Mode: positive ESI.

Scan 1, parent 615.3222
**VS above 50% of base peak** 453.2726 [C22H37N4O6+]
**S 15-50%** 113.0593 [C6H9O2+]; 323.2094; 341.2173
**M 4-15%** 195.1156 [C15H15+]; 211.1522; 212.1400 [C10H18N3O2+]; 324.1977 [C21H26NO2+]; 454.2728
**W below 4%** 194.1266
ID: Tentatively CC(=CC(=O)NCCCC1NC(=O)C(CCCNC(=O)C=C(C)CCOC2OC(CO)C(O)C(O)C2O)NC1=O)CCO or a related isomer (C28H46N4O11, [M+H]+). Class: Fatty Acyls. Retention time: 1.8 min.
Structure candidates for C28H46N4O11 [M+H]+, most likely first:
- CC(=CC(=O)NCCCC1NC(=O)C(CCCNC(=O)C=C(C)CCOC2OC(CO)C(O)C(O)C2O)NC1=O)CCO, p=0.66
- none of these, p=0.34

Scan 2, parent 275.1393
**VS above 50% of base peak** 116.0704 [C5H10NO2+]; 275.1382 [C15H19N2O3+ precursor]
**S 15-50%** 132.0830; 160.0756 [C10H10NO+]; 172.0754 [C11H10NO+]
**M 4-15%** 130.0660 [C9H8N+]; 133.0431; 144.0807 [C10H10N+]; 154.0641 [C11H8N+]; 229.1314 [C14H17N2O+]
ID: Best ion formula, uncertain: C15H19N2O3+. Retention time: 1.9 min.

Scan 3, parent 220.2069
**VS above 50% of base peak** 150.1284 [C10H16N+]; 220.2071 [C15H26N+ precursor]
**S 15-50%** 107.0761
**M 4-15%** 108.0805; 117.0702 [C9H9+]; 121.1005 [C9H13+]; 125.0678; 145.9835; 151.1235; 152.9942
ID: Best ion formula, uncertain: C15H26N+. Retention time: 2.6 min.

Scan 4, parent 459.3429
**VS above 50% of base peak** 326.3062 [C20H40NO2+]; 354.3012 [C21H40NO3+]
**S 15-50%** 97.1011 [C7H13+]; 237.2184; 308.2920 [C20H38NO+]; 327.3089
**M 4-15%** 111.0872; 163.1446 [C7H19N2O2+]; 219.2126 [C16H27+]; 355.3002
ID: Best ion formula, uncertain: C24H47N2O6+. Retention time: 3.8 min.

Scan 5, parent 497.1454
**VS above 50% of base peak** 259.0607 [C14H11O5+]; 287.0550 [C15H11O6+]; 497.1460 [C26H25O10+ precursor]
**S 15-50%** 244.0382; 260.0621; 288.0657; 289.0697 [C15H13O6+]; 479.1357 [C26H23O9+]
**M 4-15%** 274.0525; 467.1337 [C25H23O9+]
ID: Tentatively COc1cc(C2Oc3c(OC)cc4c(=O)c5c(OC)cccc5oc4c3OC2CO)cc(OC)c1O or a related isomer (C26H24O10, [M+H]+). Class: Benzodioxanes. Retention time: 2.8 min.

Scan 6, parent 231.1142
**VS above 50% of base peak** 143.0741; 158.0976 [C11H12N+]
**S 15-50%** 130.0645 [C9H8N+ indolylmethyl (quinolinium)]; 141.0682 [C11H9+]; 144.0799; 155.0719; 156.0805 [C11H10N+]; 157.0912; 167.0781; 168.0828 [C12H10N+]
ID: [M+H]+ of C13H14N2O2, probably Tetrahydroharman-3-carboxylic acid, CC1NC(C(=O)O)Cc2c1[nH]c1ccccc21. Class: Harmala alkaloids. Retention time: 1.8 min.
Structure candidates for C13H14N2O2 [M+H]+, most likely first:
- Tetrahydroharman-3-carboxylic acid, CC1NC(C(=O)O)Cc2c1[nH]c1ccccc21, p=0.83
- none of these, p=0.17

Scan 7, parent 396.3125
**VS above 50% of base peak** 95.0850 [C7H11+]; 121.1019 [C9H13+]; 133.1010 [C10H13+]; 137.1322 [C10H17+]; 147.1169 [C11H15+]; 161.1327 [C12H17+]
**S 15-50%** 81.0709 [C6H9+]; 85.0653 [C5H9O+]; 105.0701 [C8H9+]; 165.1280 [C11H17O+]
ID: Likely formula C23H38O4 ([M+NH4]+, ion C23H42NO4+). Retention time: 3.7 min.

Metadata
Acquired on: Maxis II HD Bruker q-TOF
Study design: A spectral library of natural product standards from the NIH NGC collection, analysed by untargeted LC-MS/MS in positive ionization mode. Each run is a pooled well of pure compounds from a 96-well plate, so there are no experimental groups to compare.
Run type: standard
Data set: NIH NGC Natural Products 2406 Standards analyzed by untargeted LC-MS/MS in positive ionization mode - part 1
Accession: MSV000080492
